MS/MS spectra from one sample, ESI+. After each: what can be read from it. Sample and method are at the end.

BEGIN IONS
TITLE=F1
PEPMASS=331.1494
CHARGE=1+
86.0606 100 C4H8NO+
104.0711 86 C4H10NO2+
200.0918 81 C9H14NO4+
87.0446 38 C4H7O2+
132.0293 29 C4H6NO4+
86.0970 13 C5H12N+
144.0292 13 C5H6NO4+
89.0239 8 C3H5O3+
218.1029 7 C9H16NO5+
228.0865 5 C10H14NO5+
172.0968 4 C8H14NO3+
296.1190 3
END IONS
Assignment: Likely formula C14H22N2O7 ([M+H]+, ion C14H23N2O7+). Class: Carboxylic acids and derivatives. RT = 218 s.
Possible structures for C14H22N2O7 [M+H]+ (probability): CC(C)CC(NC(=O)C1OC1C(=O)O)C(=O)NCCCC(=O)O (in silico) (0.10); CCC(C)C(NC(=O)C1OC1C(=O)O)C(=O)NCCCC(=O)O (in silico) (0.05); none of these (0.85)

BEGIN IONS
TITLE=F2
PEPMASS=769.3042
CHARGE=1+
769.3029 100 C38H50NaO15+ (precursor)
113.0601 74 C6H9O2+
697.2794 26
95.0499 7 C6H7O+
109.0656 5 C7H9O+
184.0732 5
639.2484 4
135.0807 4 C9H11O+
137.0961 4 C9H13O+
722.9370 4
657.2466 4
241.1231 4 C16H17O2+
549.4849 3
429.3309 3
135.9702 3
217.0795 3
123.1263 3
215.9434 3
85.9280 3
END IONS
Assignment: Tentative composition C38H50NaO15+. This ion alone may not settle the call. RT = 580 s

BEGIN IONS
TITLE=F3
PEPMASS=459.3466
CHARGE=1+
459.3477 100 C29H47O4+ (precursor)
326.3052 68
95.0860 42 C7H11+
107.0857 35 C8H11+
109.1014 33 C8H13+
263.1644 31 C16H23O3+
119.0855 31 C9H11+
159.1167 30 C12H15+
93.0705 29 C7H9+
121.1014 28 C9H13+
145.1014 27
133.1014 27
81.0706 26 C6H9+
95.0498 26 C6H7O+
105.0704 26 C8H9+
171.1171 26 C13H15+
123.1170 22 C9H15+
282.2804 22
135.0808 20 C9H11O+
135.1172 20 C10H15+
147.1171 19 C11H15+
189.0907 19
109.0652 19 C7H9O+
143.0862 18 C11H11+
157.1017 18
441.2631 18
125.0965 18 C8H13O+
215.1429 18 C15H19O+
175.1125 17 C12H15O+
254.2486 17
423.2556 17
123.0808 16 C8H11O+
173.0966 15
169.1016 15 C13H13+
151.0755 15 C9H11O2+
197.1329 15 C15H17+
END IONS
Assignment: Tentative composition C29H47O4+. RT = 604 s

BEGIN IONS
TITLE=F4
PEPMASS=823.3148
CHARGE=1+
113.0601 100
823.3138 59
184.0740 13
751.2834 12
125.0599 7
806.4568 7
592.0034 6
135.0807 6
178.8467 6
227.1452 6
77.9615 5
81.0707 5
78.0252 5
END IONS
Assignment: Small ions: 135.0807 C9H11O+, 125.0599 C7H9O2+, 113.0601 C6H9O2+. RT = 608 s

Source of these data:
Source given for the study: environmental samples
Instrument: Q Exactive
Preparation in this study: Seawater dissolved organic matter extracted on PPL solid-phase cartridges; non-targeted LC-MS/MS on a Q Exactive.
Extract: PPL solid-phase extraction
Setting: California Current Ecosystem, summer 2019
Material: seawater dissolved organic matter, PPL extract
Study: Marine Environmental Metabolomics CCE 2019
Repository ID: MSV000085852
